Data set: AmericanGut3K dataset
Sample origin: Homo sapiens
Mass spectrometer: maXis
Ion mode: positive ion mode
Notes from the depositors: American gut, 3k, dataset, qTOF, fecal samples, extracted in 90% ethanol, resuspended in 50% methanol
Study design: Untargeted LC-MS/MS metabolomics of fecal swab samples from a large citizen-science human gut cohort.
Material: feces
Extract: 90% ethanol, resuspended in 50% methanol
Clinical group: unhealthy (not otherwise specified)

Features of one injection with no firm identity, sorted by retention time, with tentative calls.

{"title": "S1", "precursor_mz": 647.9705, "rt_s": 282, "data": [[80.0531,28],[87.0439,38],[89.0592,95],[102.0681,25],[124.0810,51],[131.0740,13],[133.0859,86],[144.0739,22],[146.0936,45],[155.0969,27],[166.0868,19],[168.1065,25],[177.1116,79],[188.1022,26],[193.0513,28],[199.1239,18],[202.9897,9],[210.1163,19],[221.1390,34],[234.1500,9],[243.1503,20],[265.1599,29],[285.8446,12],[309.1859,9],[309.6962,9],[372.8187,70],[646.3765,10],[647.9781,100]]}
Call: Low-mass fragments fit 89.0592 C4H9O2+, 87.0439 C4H7O2+. Commonly read as 89.0592 (polyethylene glycol unit), though other structures fit. Formula: undetermined. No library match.

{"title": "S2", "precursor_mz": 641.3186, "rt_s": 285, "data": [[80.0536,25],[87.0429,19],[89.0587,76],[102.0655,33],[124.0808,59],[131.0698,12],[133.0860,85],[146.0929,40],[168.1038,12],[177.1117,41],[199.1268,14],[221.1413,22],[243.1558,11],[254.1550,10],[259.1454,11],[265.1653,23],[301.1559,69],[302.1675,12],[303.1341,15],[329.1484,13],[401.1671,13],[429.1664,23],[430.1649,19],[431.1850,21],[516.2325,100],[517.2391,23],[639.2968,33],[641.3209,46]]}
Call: Low-mass fragments fit 131.0698 C6H11O3+, 102.0655 C3H8N3O+, 89.0587 C4H9O2+. Commonly read as 89.0587 (polyethylene glycol unit), though other structures fit. Formula: undetermined. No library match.

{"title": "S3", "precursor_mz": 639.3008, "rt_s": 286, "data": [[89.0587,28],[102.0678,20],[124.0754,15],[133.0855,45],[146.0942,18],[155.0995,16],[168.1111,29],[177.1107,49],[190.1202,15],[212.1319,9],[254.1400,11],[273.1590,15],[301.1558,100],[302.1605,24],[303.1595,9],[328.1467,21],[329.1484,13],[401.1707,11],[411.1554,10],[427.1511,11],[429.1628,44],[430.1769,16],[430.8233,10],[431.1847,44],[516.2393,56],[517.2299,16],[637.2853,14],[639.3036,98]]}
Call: Low-mass fragments fit 124.0754 C7H10NO+, 89.0587 C4H9O2+. Commonly read as 89.0587 (polyethylene glycol unit), though other structures fit. Formula: undetermined. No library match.

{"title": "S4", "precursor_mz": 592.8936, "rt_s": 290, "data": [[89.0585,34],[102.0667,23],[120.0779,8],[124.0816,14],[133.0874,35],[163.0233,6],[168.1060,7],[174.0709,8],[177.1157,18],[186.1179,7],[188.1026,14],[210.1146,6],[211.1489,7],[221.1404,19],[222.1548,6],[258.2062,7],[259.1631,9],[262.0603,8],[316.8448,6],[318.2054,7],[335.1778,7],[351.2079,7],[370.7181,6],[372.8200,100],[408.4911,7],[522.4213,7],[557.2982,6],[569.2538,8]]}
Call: Likely inorganic or metal-containing ion. A better scan would help confirm this. (p = 0.78)

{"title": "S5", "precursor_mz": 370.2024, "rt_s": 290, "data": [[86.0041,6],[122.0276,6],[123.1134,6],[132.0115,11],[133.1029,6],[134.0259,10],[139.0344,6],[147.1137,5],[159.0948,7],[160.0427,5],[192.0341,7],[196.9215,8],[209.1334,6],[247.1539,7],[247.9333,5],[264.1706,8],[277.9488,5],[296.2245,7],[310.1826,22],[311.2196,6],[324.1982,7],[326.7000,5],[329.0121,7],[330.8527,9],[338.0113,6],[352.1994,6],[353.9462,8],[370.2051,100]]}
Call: Ion formula probably C19H32NO4S+. A better scan would help confirm this.

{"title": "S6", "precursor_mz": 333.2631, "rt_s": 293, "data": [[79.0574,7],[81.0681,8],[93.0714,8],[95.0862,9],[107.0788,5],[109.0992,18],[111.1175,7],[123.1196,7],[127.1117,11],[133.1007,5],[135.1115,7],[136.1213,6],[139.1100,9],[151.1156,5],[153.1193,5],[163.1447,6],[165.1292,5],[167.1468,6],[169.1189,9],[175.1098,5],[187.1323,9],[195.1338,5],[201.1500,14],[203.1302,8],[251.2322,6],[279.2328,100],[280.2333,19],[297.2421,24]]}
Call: Losses from the precursor: 2 H2O to 297.2421. Ion formula C18H37O5+; adduct and structure open. A better scan would help confirm this.

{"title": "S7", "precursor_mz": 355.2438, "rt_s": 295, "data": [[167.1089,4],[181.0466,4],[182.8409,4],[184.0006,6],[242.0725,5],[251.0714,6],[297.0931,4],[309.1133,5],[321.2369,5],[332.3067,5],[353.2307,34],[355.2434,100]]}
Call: Ion formula probably C18H36NaO5+. This ion alone may not settle the call.

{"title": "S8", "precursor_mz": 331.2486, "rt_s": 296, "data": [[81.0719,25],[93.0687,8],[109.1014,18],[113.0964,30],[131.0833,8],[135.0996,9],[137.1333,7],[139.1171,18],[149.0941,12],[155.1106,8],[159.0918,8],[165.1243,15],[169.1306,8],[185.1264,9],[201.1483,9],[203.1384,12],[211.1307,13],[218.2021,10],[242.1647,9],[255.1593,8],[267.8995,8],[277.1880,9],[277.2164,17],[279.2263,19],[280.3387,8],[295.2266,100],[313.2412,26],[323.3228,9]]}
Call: Losses from the precursor: 2 H2O to 295.2266, 3 H2O to 277.2164. Ion formula probably C18H35O5+. (p = 0.55)

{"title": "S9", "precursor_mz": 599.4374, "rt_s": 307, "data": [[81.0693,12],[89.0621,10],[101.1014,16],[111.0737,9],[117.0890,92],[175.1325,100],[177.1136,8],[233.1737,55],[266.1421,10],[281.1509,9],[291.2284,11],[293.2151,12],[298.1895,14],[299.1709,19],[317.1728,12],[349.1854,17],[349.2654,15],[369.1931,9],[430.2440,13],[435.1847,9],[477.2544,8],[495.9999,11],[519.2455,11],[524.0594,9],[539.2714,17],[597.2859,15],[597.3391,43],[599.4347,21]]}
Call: Tentatively PPG (10), CC(O)COC(C)COC(C)COC(C)COC(C)COC(C)COC(C)COC(C)COC(C)COC(C)CO (C30H62O11, [M+H]+).

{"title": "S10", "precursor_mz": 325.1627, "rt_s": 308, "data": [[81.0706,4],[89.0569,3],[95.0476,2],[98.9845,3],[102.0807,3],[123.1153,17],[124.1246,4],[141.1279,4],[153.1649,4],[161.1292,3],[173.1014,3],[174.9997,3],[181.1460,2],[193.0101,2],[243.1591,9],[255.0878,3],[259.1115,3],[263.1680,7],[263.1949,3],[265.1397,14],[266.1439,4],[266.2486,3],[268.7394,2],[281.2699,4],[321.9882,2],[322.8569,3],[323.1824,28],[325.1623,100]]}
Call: Losses from the precursor: C2H4O2 to 265.1397. Ion formula probably C15H26NaO6+. A better scan would help confirm this.

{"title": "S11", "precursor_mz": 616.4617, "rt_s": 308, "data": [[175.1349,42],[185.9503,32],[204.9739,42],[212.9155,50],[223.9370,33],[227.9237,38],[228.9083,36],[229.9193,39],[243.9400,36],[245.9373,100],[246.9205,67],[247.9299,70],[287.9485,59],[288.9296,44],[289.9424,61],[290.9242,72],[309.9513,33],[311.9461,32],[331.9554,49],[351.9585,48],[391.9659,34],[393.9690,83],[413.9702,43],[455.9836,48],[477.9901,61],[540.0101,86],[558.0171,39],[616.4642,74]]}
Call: Ion formula probably C30H66NO11+. A better scan would help confirm this. Much of the strong signal is not assigned to this ion.

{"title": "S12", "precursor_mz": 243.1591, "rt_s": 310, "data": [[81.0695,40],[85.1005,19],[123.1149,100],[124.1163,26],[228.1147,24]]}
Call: Ion formula C13H23O4+; adduct and structure open. A better scan would help confirm this.

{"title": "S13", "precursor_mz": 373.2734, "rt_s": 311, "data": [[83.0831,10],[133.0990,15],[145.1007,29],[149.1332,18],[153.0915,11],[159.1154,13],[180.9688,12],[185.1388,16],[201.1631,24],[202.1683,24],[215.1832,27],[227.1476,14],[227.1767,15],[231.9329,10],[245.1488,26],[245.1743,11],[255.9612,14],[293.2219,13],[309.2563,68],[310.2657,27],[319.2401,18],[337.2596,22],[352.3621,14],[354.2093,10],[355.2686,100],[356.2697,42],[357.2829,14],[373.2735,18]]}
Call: Losses from the precursor: 3 H2O to 319.2401, CH2O2 + H2O to 309.2563. Ion formula probably C24H37O3+. Much of the strong signal is not assigned to this ion.

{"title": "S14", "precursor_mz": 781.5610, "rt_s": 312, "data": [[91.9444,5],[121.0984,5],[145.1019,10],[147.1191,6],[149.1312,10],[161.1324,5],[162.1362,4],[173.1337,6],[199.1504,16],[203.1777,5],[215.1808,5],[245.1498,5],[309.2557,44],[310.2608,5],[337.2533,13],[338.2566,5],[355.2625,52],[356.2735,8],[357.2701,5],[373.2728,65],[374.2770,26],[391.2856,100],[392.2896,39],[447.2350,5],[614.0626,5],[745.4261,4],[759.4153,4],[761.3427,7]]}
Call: Ion formula C48H77O8+; adduct and structure open. A better scan would help confirm this. (p = 0.95)

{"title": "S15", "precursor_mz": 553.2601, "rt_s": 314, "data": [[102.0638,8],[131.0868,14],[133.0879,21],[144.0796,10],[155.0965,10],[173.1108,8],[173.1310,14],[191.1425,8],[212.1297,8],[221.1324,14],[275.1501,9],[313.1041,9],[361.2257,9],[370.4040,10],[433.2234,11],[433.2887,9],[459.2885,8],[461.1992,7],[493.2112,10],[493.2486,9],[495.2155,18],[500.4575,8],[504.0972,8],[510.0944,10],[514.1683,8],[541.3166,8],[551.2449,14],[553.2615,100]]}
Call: Ion formula probably C26H42NaO11+. A better scan would help confirm this.
